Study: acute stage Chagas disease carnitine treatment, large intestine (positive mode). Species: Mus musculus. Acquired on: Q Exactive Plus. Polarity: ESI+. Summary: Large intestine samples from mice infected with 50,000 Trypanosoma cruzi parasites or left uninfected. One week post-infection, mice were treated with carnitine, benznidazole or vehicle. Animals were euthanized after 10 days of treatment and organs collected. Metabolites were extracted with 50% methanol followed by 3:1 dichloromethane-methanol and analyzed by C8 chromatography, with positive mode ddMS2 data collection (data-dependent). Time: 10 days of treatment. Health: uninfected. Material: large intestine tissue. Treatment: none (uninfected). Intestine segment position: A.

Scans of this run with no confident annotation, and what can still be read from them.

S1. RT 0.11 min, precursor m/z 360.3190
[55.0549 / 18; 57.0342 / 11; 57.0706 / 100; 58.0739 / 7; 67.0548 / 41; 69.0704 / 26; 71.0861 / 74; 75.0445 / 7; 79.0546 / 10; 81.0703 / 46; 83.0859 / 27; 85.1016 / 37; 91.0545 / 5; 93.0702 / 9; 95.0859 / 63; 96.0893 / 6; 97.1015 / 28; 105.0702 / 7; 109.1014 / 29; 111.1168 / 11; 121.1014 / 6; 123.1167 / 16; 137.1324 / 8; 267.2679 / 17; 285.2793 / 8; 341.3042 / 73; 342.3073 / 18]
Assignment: A weak lead: MG 18:0, C21H42O4, [M+H]+. What was isolated is the M+1 isotope of that ion. Confidence 0.62.

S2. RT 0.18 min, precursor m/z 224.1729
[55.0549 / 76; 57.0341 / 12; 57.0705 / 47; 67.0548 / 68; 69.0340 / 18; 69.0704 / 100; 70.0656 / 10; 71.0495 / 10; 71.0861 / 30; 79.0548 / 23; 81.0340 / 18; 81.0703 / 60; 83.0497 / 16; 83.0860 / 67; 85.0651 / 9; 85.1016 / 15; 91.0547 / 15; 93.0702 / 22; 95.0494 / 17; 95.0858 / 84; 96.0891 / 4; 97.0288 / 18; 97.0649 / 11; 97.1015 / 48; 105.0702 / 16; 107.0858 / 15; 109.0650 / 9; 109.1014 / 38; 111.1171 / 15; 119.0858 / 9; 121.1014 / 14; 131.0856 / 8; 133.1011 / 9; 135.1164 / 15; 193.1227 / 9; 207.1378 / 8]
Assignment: Small ions: 111.1171 C8H15+, 97.1015 C7H13+, 85.1016 C6H13+, 85.0651 C5H9O+, 83.0860 C6H11+, 71.0861 C5H11+, 71.0495 C4H7O+, 70.0656 C4H8N+, 69.0704 C5H9+, 57.0705 C4H9+, 57.0341 C3H5O+, 55.0549 C4H7+. No formula scored well. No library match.

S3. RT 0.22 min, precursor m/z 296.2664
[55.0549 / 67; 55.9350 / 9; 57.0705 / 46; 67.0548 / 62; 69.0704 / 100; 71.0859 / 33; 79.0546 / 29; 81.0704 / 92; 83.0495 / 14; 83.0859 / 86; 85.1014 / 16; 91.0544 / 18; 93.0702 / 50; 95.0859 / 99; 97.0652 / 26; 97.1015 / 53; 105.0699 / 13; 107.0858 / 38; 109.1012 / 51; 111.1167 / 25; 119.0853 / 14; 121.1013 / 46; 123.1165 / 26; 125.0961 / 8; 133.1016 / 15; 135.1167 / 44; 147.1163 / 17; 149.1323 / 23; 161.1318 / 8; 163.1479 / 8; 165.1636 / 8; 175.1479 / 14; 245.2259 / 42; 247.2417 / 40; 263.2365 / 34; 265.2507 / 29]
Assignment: A weak lead: FA 18:1;O methyl ester, C19H36O3, [M+H-H2O]+. What was isolated is the M+1 isotope of that ion. Confidence 0.58.

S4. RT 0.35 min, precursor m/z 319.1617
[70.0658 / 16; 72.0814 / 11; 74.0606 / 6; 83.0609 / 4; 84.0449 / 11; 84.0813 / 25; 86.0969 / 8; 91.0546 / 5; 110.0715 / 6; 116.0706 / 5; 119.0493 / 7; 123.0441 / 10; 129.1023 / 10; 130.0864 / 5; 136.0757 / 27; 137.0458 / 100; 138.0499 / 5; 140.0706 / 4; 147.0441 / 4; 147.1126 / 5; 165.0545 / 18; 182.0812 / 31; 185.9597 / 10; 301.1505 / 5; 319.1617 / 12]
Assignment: Small ions: 110.0715 C5H8N3+, 91.0546 C7H7+, 86.0969 C5H12N+, 84.0813 C5H10N+, 84.0449 C4H6NO+, 74.0606 C3H8NO+, 72.0814 C4H10N+, 70.0658 C4H8N+. No formula scored well. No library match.

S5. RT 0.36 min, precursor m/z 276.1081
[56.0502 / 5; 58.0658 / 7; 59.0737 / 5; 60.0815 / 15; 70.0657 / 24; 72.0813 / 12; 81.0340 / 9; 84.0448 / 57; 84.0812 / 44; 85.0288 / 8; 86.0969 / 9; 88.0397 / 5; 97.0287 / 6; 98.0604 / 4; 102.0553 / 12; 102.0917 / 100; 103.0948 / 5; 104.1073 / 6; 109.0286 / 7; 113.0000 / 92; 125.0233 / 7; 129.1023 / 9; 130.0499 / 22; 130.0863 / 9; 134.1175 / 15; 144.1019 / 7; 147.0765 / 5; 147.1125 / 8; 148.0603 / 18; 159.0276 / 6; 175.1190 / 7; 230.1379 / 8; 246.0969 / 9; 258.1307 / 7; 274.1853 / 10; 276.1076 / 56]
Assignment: Mass differences fit C6H10O4 to 130.0499. Small ions: 147.0765 C5H11N2O3+, 134.1175 C6H16NO2+, 130.0499 C5H8NO3+, 104.1073 C5H14NO+, 102.0917 C5H12NO+, 102.0553 C4H8NO2+, 97.0287 C5H5O2+, 86.0969 C5H12N+, 85.0288 C4H5O2+, 84.0812 C5H10N+, 84.0448 C4H6NO+, 81.0340 C5H5O+, 72.0813 C4H10N+, 70.0657 C4H8N+, 60.0815 C3H10N+, 58.0658 C3H8N+, 56.0502 C3H6N+. No formula scored well. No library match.

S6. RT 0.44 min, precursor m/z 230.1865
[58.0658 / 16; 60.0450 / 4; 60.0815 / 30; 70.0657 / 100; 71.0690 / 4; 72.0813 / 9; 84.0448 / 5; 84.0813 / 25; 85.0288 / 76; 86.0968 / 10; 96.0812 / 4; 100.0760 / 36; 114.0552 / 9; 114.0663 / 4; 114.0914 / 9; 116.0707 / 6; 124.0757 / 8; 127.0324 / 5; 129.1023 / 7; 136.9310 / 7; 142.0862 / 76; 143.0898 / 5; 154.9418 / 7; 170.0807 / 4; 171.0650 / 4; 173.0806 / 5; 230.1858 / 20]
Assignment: Tentative composition C11H24N3O2+. Confidence 0.88.
Candidates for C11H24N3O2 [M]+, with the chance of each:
CC(=O)NCCCCNC(=O)C[N+](C)(C)C (in silico), p=0.14
other, p=0.86
Assigned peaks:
230.1858 C11H24N3O2+ (precursor)
142.0862 C7H12NO2+ (loss of C4H12N2)
129.1023 C6H13N2O+
124.0757 C7H10NO+
116.0707 C5H10NO2+
114.0914 C6H12NO+
114.0663 C4H8N3O+
114.0552 C5H8NO2+
100.0760 C5H10NO+
96.0812 C6H10N+
86.0968 C5H12N+
85.0288 C4H5O2+
84.0813 C5H10N+
84.0448 C4H6NO+
72.0813 C4H10N+
70.0657 C4H8N+
60.0815 C3H10N+
60.0450 C2H6NO+
58.0658 C3H8N+

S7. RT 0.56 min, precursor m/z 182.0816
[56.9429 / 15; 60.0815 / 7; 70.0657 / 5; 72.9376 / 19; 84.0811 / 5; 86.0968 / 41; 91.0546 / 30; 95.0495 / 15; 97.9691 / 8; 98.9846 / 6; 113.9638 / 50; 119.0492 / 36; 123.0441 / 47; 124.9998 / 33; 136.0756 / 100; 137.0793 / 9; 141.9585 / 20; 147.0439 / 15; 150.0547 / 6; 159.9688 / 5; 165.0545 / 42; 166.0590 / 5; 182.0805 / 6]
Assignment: Likely Tyrosine, NC(Cc1ccc(O)cc1)C(=O)O (C9H11NO3, [M+H]+). Class: Carboxylic acids and derivatives. Confidence 0.90.
Candidates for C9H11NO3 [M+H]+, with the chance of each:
Tyrosine, NC(Cc1ccc(O)cc1)C(=O)O, p=0.90
other, p=0.10
Assigned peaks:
182.0805 C9H12NO3+ (precursor)
165.0545 C9H9O3+ (loss of NH3)
150.0547 C8H8NO2+ (loss of CH4O)
147.0439 C9H7O2+ (loss of H2O + NH3)
136.0756 C8H10NO+ tyrosine immonium
123.0441 C7H7O2+ (loss of C2H5NO)
119.0492 C8H7O+ (loss of CH5NO2)
95.0495 C6H7O+ (*c1ccc(O)cc1)
91.0546 C7H7+ benzyl/tropylium
84.0811 C5H10N+ (loss of C4H2O3)
70.0657 C4H8N+

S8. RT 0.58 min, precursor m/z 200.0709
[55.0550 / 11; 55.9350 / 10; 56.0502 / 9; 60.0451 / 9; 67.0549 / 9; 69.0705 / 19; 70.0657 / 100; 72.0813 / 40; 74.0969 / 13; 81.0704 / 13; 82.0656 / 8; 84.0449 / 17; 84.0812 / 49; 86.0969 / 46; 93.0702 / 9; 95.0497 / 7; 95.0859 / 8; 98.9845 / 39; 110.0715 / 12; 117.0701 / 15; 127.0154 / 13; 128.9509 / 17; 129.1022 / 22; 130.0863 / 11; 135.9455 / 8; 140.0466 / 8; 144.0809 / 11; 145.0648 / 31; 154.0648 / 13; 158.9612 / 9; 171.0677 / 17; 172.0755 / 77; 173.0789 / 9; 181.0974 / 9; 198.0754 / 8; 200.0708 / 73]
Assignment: Tentative composition C12H10NO2+. This spectrum alone may not be enough to confirm it.

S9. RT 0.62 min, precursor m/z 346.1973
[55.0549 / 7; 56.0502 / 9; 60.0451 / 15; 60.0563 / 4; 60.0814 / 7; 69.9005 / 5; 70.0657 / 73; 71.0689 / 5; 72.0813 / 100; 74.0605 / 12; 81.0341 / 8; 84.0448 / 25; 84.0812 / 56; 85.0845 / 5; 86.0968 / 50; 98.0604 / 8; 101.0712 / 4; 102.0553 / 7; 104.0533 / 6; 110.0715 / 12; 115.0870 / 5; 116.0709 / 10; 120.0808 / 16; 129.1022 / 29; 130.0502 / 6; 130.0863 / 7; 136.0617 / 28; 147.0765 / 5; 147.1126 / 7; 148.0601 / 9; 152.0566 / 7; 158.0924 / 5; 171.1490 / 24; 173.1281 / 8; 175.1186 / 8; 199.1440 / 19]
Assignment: Tentative composition C15H28N3O6+. Confidence 0.69.
Assigned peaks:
199.1440 C10H19N2O2+
173.1281 C8H17N2O2+
171.1490 C9H19N2O+
158.0924 C6H12N3O2+
152.0566 C4H10NO5+
148.0601 C5H10NO4+
147.1126 C6H15N2O2+
147.0765 C5H11N2O3+
136.0617 C4H10NO4+
130.0863 C6H12NO2+
130.0502 C5H8NO3+
129.1022 C6H13N2O+
120.0808 C8H10N+
116.0709 C5H10NO2+
115.0870 C5H11N2O+
110.0715 C5H8N3+
102.0553 C4H8NO2+
101.0712 C4H9N2O+
98.0604 C5H8NO+
86.0968 C5H12N+
84.0812 C5H10N+
84.0448 C4H6NO+
81.0341 C5H5O+
74.0605 C3H8NO+
72.0813 C4H10N+
70.0657 C4H8N+
60.0814 C3H10N+
60.0451 C2H6NO+
56.0502 C3H6N+
55.0549 C4H7+

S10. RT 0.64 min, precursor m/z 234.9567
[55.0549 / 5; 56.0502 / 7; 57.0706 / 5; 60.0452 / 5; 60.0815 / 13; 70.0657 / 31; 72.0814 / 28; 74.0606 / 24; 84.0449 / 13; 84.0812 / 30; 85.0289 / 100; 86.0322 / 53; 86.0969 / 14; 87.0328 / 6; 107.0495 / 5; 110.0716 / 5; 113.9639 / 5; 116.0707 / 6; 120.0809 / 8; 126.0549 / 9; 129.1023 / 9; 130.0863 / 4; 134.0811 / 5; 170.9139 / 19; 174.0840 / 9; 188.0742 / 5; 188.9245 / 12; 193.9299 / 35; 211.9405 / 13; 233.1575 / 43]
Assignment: Likely inorganic or metal-containing ion. A better scan would help confirm this. Confidence 0.78.

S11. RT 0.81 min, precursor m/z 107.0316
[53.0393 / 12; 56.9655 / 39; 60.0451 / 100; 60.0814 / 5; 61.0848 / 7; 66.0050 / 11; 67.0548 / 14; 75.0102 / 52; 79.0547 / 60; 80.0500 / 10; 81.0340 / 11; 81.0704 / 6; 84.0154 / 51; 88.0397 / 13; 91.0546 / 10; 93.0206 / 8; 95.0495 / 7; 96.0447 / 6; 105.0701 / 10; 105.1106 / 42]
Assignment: No formula scored well. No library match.

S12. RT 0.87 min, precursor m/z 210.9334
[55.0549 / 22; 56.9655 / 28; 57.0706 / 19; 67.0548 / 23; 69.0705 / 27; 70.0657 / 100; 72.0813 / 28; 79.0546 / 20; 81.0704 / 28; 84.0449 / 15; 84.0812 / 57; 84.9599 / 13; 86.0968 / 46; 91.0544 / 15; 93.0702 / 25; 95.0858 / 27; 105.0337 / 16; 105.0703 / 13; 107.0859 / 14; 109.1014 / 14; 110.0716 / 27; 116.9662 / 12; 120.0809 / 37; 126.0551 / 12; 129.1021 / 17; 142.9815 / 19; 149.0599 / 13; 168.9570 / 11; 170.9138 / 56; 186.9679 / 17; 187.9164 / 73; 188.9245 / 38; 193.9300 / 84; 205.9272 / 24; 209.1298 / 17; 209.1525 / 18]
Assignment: No formula scored well. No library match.

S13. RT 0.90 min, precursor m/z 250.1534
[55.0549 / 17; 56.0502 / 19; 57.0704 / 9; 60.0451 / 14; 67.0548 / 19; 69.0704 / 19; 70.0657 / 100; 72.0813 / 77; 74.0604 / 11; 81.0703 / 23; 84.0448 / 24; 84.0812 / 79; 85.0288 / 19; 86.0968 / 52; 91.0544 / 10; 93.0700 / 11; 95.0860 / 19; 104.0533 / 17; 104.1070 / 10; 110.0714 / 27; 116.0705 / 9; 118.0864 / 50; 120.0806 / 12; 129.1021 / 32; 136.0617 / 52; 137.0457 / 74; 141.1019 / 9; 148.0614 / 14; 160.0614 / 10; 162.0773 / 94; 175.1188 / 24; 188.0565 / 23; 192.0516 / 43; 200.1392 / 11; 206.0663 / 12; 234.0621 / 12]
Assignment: Small ions: 120.0806 C8H10N+, 118.0864 C5H12NO2+, 116.0705 C5H10NO2+, 110.0714 C5H8N3+, 104.1070 C5H14NO+, 95.0860 C7H11+, 93.0700 C7H9+, 91.0544 C7H7+, 86.0968 C5H12N+, 85.0288 C4H5O2+, 84.0812 C5H10N+, 84.0448 C4H6NO+, 81.0703 C6H9+, 74.0604 C3H8NO+, 72.0813 C4H10N+, 70.0657 C4H8N+, 69.0704 C5H9+, 67.0548 C5H7+, 60.0451 C2H6NO+, 57.0704 C4H9+, 56.0502 C3H6N+, 55.0549 C4H7+. No formula scored well. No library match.

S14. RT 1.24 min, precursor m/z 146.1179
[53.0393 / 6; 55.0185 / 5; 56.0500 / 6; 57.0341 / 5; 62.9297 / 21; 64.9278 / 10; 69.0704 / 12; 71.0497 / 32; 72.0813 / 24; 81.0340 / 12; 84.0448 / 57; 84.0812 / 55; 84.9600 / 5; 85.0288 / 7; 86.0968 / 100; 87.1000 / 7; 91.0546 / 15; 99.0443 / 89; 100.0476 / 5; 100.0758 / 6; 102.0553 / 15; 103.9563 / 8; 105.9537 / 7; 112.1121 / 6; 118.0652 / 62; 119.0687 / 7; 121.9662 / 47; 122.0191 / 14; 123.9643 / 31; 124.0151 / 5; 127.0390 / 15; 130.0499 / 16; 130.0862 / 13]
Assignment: The ion is C7H16NO2+.

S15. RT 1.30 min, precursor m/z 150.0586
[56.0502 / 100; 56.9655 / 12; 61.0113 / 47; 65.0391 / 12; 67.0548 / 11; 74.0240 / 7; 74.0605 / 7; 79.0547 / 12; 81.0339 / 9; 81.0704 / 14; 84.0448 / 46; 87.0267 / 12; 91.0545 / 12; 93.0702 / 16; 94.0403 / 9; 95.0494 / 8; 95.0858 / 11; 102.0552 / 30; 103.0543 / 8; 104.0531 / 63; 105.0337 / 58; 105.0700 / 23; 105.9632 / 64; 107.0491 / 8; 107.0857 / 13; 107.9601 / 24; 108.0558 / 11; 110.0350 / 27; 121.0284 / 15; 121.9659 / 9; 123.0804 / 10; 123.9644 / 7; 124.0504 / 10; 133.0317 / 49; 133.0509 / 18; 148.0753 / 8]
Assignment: [M+H]+ of C5H11NO2S; best candidate, uncertain: Methionine, CSCCC(N)C(=O)O. Class: Carboxylic acids and derivatives. Confidence 0.65.
Candidates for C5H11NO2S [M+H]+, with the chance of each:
Methionine, CSCCC(N)C(=O)O, p=0.65
other, p=0.35
Assigned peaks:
133.0317 C5H9O2S+ (loss of NH3)
104.0531 C4H10NS+ (loss of CH2O2)
102.0552 C4H8NO2+ (loss of CH4S)
87.0267 C4H7S+ (loss of CH5NO2)
84.0448 C4H6NO+ (loss of CH6OS)
81.0339 C5H5O+ (loss of H7NOS)
74.0605 C3H8NO+ (loss of C2H4OS)
74.0240 C2H4NO2+ (loss of C3H8S)
67.0548 C5H7+ (loss of H5NO2S)
65.0391 C5H5+ (loss of H7NO2S)
61.0113 C2H5S+ (loss of C3H7NO2)
56.0502 C3H6N+ (loss of C2H6O2S)

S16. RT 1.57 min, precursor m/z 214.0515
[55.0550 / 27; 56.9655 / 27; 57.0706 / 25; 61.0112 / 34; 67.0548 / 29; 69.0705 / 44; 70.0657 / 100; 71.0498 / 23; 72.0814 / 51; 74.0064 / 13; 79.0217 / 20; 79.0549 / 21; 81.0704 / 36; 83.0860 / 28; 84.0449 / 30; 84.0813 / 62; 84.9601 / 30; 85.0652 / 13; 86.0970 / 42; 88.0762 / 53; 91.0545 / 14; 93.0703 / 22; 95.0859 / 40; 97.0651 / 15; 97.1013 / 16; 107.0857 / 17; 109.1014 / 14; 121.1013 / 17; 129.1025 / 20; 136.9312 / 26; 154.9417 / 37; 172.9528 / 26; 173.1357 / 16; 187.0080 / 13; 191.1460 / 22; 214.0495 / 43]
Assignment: Likely N-acetyl-dl-methionine, CSCCC(NC(C)=O)C(=O)O (C7H13NO3S, [M+Na]+). This ion alone may not settle the call. Confidence 0.83.
Assigned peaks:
214.0495 C7H13NNaO3S+ (precursor)
97.1013 C7H13+
97.0651 C6H9O+
95.0859 C7H11+
93.0703 C7H9+
91.0545 C7H7+
88.0762 C4H10NO+
86.0970 C5H12N+
85.0652 C5H9O+
84.0813 C5H10N+
84.0449 C4H6NO+
83.0860 C6H11+
81.0704 C6H9+
79.0549 C6H7+
79.0217 C2H7OS+
74.0064 C2H4NS+
72.0814 C4H10N+
71.0498 C4H7O+
70.0657 C4H8N+
69.0705 C5H9+
67.0548 C5H7+
61.0112 C2H5S+
57.0706 C4H9+
55.0550 C4H7+
